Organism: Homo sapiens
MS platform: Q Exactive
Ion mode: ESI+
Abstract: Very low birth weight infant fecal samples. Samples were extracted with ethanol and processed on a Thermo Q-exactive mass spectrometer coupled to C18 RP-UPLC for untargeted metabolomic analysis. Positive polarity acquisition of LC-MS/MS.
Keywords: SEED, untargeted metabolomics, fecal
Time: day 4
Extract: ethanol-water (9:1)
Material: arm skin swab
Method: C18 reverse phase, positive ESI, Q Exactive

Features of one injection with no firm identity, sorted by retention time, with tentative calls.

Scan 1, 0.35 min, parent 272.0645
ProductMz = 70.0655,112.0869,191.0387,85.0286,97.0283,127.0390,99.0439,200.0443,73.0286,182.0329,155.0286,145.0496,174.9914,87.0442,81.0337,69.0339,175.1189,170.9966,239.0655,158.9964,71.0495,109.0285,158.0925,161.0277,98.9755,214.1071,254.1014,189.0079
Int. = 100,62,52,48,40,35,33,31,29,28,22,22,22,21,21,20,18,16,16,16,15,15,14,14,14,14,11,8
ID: Small ions: 87.0442 C4H7O2+, 85.0286 C4H5O2+, 73.0286 C3H5O2+, 71.0495 C4H7O+, 70.0655 C4H8N+, 69.0339 C4H5O+. Possible markers: 70.0655 (proline immonium).

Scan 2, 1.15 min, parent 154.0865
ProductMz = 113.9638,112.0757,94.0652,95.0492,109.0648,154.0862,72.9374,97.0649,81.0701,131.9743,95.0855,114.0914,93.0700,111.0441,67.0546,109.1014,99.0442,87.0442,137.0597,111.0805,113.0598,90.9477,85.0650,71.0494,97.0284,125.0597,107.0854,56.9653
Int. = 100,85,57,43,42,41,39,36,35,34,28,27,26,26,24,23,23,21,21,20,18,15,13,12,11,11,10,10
annotation = -,C6H10NO+ (C2H2O lost),C6H8N+ (C2H4O2 lost),C6H7O+ (C2H5NO lost),C7H9O+ (CH3NO lost),precursor,-,C6H9O+ (C2H3NO lost),C6H9+ (C2H3NO2 lost),-,C7H11+ (CHNO2 lost),-,C7H9+ (CH3NO2 lost),C6H7O2+ (C2H5N lost),C5H7+ (C3H5NO2 lost),-,C5H7O2+ (C3H5N lost),C4H7O2+ (C4H5N lost),C8H9O2+ (NH3 lost),C7H11O+ (HNCO lost),C6H9O2+ (C2H3N lost),-,C5H9O+ (C3H3NO lost),C4H7O+ (C4H5NO lost),C5H5O2+ (C3H7N lost),C7H9O2+ (CH3N lost),-,-
ID: Composition C8H12NO2+; not identified further.

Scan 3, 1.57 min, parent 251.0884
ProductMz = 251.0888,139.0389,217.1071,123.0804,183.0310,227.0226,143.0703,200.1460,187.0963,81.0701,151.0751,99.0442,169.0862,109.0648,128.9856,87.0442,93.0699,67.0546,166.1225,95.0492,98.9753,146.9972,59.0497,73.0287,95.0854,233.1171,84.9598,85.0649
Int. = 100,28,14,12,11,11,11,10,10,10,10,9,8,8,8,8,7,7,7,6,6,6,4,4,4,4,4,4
annotation = precursor,C7H7O3+,-,C8H11O+,-,-,C7H11O3+,-,C9H15O4+ (C2HNaO lost),C6H9+,C9H11O2+,C5H7O2+,C9H13O3+ (C2H3NaO2 lost),C7H9O+,-,C4H7O2+,C7H9+,C5H7+,-,C6H7O+,-,-,C3H7O+,C3H5O2+,C7H11+,-,-,C5H9O+
ID: Tentative composition C11H16NaO5+. Another ion of the same compound would help confirm this.

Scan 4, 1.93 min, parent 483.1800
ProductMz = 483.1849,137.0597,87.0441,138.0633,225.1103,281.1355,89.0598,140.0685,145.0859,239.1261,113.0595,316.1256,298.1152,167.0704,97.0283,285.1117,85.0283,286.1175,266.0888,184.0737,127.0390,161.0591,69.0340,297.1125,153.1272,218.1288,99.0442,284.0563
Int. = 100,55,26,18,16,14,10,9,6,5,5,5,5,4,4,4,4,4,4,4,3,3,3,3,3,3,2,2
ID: Small ions: 89.0598 C4H9O2+, 87.0441 C4H7O2+, 85.0283 C4H5O2+, 69.0340 C4H5O+. Possible markers: 89.0598 (polyethylene glycol unit).

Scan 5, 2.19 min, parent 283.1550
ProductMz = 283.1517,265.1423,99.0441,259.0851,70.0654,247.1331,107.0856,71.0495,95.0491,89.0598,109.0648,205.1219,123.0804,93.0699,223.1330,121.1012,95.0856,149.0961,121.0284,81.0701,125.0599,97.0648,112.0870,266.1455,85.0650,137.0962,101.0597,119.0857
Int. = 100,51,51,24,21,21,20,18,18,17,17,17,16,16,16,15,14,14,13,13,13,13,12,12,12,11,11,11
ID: Precursor loses 2 H2O to 247.1331, C2H4O2 to 223.1330, C6H10O4 to 137.0962, C6H10O5 to 121.1012. Small ions: 121.1012 C9H13+, 119.0857 C9H11+, 107.0856 C8H11+, 95.0856 C7H11+, 93.0699 C7H9+, 89.0598 C4H9O2+, 81.0701 C6H9+, 71.0495 C4H7O+, 70.0654 C4H8N+. Possible markers: 89.0598 (polyethylene glycol unit), 70.0654 (proline immonium).

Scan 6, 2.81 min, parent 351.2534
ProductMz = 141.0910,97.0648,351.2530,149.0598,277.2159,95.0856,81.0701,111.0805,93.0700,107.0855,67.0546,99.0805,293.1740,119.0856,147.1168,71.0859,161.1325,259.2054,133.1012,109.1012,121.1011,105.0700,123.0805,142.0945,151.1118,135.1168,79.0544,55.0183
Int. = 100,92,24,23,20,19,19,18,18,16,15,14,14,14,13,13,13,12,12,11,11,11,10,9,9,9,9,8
annotation = C8H13O2+,C6H9O+,precursor,C9H9O2+,C18H29O2+ (C3H6O2 lost),C7H11+,C6H9+,C7H11O+,C7H9+,C8H11+,C5H7+,C6H11O+,C17H25O4+ (C4H10 lost),C9H11+,C11H15+,C5H11+,C12H17+,C18H27O+ (C3H8O3 lost),C10H13+,C8H13+,C9H13+,C8H9+,C8H11O+,-,C10H15O+,C10H15+,C6H7+,C3H3O+
ID: Likely formula C21H34O4 ([M+H]+, ion C21H35O4+).

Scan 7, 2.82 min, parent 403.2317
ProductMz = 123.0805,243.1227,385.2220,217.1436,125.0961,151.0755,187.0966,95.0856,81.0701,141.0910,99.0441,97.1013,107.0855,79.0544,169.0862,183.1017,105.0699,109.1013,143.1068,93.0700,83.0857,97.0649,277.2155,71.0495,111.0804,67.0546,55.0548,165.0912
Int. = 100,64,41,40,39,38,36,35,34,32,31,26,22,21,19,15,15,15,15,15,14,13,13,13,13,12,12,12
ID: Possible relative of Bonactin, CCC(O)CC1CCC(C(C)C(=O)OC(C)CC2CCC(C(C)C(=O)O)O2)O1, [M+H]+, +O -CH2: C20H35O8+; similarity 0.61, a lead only. Formula candidates: C20H35O8+ (100% of fragment height). The first would be C20H34O8 as [M+H]+. Assuming C20H35O8+: peaks explained: 385.2220 C20H33O7+, 277.2155 C18H29O2+, 243.1227 C12H19O5+, 217.1436 C11H21O4+, 187.0966 C9H15O4+, 183.1017 C10H15O3+, 169.0862 C9H13O3+, 165.0912 C10H13O2+, 151.0755 C9H11O2+, 143.1068 C8H15O2+, 141.0910 C8H13O2+, 125.0961 C8H13O+, 123.0805 C8H11O+, 111.0804 C7H11O+, 109.1013 C8H13+, 107.0855 C8H11+, 105.0699 C8H9+, 99.0441 C5H7O2+, 97.1013 C7H13+, 97.0649 C6H9O+, 95.0856 C7H11+, 93.0700 C7H9+, 83.0857 C6H11+, 81.0701 C6H9+, 79.0544 C6H7+, 71.0495 C4H7O+, 67.0546 C5H7+, 55.0548 C4H7+. Precursor loses H2O to 385.2220.

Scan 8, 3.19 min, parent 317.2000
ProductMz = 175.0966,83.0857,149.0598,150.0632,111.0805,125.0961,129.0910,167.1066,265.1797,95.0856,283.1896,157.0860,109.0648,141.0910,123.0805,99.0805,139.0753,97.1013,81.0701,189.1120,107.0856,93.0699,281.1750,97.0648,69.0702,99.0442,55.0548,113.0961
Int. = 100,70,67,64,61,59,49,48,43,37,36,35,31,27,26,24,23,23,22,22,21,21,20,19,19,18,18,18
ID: Small ions: 107.0856 C8H11+, 97.1013 C7H13+, 95.0856 C7H11+, 93.0699 C7H9+, 83.0857 C6H11+, 81.0701 C6H9+, 69.0702 C5H9+, 55.0548 C4H7+.

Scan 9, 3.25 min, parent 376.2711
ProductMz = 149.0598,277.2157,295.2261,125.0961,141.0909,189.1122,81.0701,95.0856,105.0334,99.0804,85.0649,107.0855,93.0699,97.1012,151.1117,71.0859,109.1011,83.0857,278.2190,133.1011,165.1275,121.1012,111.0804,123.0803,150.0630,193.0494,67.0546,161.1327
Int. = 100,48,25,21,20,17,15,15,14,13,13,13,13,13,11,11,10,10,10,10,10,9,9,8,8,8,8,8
annotation = C9H9O2+,C18H29O2+ (CH9NO4 lost),C18H31O3+ (CH7NO3 lost),C8H13O+,C8H13O2+,C9H17O4+,C6H9+,C7H11+,C7H5O+,C6H11O+,C5H9O+,C8H11+,C7H9+,C7H13+,C10H15O+,C5H11+,C8H13+,C6H11+,-,C10H13+,C11H17O+,C9H13+,C7H11O+,C8H11O+,-,-,C5H7+,C12H17+
ID: Likely formula C19H34O6 ([M+NH4]+, ion C19H38NO6+).

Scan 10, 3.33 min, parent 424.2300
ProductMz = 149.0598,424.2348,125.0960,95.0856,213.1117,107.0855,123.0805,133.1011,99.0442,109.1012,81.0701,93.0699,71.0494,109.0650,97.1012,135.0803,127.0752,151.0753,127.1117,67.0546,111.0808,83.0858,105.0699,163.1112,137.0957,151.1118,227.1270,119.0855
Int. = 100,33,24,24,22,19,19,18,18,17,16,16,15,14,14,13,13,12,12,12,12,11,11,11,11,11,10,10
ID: Small ions: 133.1011 C10H13+, 119.0855 C9H11+, 111.0808 C7H11O+, 109.1012 C8H13+, 107.0855 C8H11+, 105.0699 C8H9+, 97.1012 C7H13+, 95.0856 C7H11+, 93.0699 C7H9+, 83.0858 C6H11+, 81.0701 C6H9+, 71.0494 C4H7O+, 67.0546 C5H7+.

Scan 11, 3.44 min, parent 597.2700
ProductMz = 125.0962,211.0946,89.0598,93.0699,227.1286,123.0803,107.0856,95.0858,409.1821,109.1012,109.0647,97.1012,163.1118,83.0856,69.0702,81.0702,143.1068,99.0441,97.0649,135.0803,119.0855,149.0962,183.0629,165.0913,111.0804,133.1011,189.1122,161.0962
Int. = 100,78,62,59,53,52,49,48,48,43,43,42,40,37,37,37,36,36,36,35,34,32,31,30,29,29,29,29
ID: Small ions: 133.1011 C10H13+, 119.0855 C9H11+, 109.1012 C8H13+, 107.0856 C8H11+, 97.1012 C7H13+, 95.0858 C7H11+, 93.0699 C7H9+, 89.0598 C4H9O2+, 83.0856 C6H11+, 81.0702 C6H9+, 69.0702 C5H9+. Possible markers: 89.0598 (polyethylene glycol unit).

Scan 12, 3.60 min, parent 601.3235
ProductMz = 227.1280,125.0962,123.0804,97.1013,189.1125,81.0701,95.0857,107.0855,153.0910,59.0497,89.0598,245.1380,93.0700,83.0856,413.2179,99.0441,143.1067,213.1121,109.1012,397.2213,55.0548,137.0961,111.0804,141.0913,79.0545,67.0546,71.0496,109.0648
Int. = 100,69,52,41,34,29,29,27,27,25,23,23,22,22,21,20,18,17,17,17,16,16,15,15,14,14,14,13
annotation = C12H19O4+,C8H13O+,C8H11O+,C7H13+,C9H17O4+,C6H9+,C7H11+,C8H11+,C9H13O2+,C3H7O+,C4H9O2+,C12H21O5+,C7H9+,C6H11+,C21H33O8+,C5H7O2+,C8H15O2+,C11H17O4+,C8H13+,C21H33O7+,C4H7+,C9H13O+,C7H11O+,C8H13O2+,C6H7+,C5H7+,C4H7O+,C7H9O+
ID: Likely formula C30H48O12 ([M+H]+, ion C30H49O12+). A better scan would help confirm this.

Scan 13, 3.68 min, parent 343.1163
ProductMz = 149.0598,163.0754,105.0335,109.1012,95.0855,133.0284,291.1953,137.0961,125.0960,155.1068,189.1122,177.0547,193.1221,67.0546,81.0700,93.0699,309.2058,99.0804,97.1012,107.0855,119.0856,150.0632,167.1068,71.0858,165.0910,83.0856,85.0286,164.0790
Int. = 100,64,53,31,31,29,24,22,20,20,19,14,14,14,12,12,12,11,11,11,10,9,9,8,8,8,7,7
annotation = C9H9O2+,C10H11O2+,C7H5O+,C8H13+,C7H11+,C8H5O2+,-,C9H13O+,C8H13O+,-,-,C10H9O3+,-,C5H7+,C6H9+,C7H9+,-,C6H11O+,C7H13+,C8H11+,C9H11+,-,-,C5H11+,C10H13O2+,C6H11+,C4H5O2+,-
ID: Likely formula C19H18O6 ([M+H]+, ion C19H19O6+).
Structure candidates for C19H18O6 [M+H]+, most likely first: 25% 2-[2-(2-oxo-2-phenylacetyl)oxyethoxy]ethyl benzoate, O=C(OCCOCCOC(=O)c1ccccc1)C(=O)c1ccccc1 | 4% [3-(2-benzoyloxyethoxy)-3-oxopropyl] benzoate, O=C(CCOC(=O)c1ccccc1)OCCOC(=O)c1ccccc1 | 71% none of these

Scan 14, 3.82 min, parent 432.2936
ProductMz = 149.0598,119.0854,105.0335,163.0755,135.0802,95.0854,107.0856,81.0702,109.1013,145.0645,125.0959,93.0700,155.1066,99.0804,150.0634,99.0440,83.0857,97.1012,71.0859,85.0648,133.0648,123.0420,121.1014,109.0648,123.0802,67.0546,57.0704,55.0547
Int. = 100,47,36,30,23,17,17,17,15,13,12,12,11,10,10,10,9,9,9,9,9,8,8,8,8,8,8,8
annotation = C9H9O2+,C9H11+,C7H5O+,C10H11O2+,C9H11O+,C7H11+,C8H11+,C6H9+,C8H13+,C10H9O+,C8H13O+,C7H9+,C9H15O2+,C6H11O+,-,C5H7O2+,C6H11+,C7H13+,C5H11+,C5H9O+,C9H9O+,-,C9H13+,C7H9O+,C8H11O+,C5H7+,C4H9+,C4H7+
ID: Likely formula C22H38O7 ([M+NH4]+, ion C22H42NO7+).

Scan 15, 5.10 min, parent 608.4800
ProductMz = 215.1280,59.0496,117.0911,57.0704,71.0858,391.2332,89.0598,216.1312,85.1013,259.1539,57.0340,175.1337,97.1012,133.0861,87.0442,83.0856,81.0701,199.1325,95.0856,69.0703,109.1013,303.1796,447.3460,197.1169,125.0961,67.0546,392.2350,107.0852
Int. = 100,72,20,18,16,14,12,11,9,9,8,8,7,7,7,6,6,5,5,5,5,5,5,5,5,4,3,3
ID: Small ions: 97.1012 C7H13+, 89.0598 C4H9O2+, 87.0442 C4H7O2+, 85.1013 C6H13+, 83.0856 C6H11+, 81.0701 C6H9+, 71.0858 C5H11+, 59.0496 C3H7O+, 57.0704 C4H9+, 57.0340 C3H5O+.

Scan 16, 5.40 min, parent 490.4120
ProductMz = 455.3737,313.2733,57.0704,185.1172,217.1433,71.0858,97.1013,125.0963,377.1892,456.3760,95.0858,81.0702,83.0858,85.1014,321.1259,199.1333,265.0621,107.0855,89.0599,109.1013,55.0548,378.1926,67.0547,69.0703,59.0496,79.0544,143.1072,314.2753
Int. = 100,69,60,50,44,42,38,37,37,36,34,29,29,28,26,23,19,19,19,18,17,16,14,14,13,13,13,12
annotation = C27H51O5+ (H2O + NH3 lost),C19H37O3+,C4H9+,C10H17O3+,C11H21O4+,C5H11+,C7H13+,C8H13O+,-,-,C7H11+,C6H9+,C6H11+,C6H13+,-,C11H19O3+,-,C8H11+,-,C8H13+,C4H7+,-,C5H7+,C5H9+,C3H7O+,C6H7+,C8H15O2+,-
ID: Tentative composition C27H56NO6+.

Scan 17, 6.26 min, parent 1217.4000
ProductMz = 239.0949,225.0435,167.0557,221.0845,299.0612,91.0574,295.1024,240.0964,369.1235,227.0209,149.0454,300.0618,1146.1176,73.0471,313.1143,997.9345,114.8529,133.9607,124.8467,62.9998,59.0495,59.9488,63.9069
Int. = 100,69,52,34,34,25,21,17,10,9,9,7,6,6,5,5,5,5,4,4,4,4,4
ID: Likely siloxane background ion.

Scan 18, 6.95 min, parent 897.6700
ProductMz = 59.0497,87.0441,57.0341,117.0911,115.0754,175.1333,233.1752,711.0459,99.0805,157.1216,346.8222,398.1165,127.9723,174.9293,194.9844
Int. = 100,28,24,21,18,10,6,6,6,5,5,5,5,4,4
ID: Small ions: 87.0441 C4H7O2+, 59.0497 C3H7O+, 57.0341 C3H5O+.
